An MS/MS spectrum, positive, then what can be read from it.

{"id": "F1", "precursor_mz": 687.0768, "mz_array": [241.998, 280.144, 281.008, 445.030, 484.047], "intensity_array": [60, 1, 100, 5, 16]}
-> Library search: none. Ranked ion formulas (unconfirmed): C23H28O22P+ 0.25. RT 4.1 min.

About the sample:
Organism: Homo sapiens
Instrument: ABI Sciex 6600 TripleTOF
Genotype: wild type
Strain: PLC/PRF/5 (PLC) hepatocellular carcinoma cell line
Material: Cultured cells
This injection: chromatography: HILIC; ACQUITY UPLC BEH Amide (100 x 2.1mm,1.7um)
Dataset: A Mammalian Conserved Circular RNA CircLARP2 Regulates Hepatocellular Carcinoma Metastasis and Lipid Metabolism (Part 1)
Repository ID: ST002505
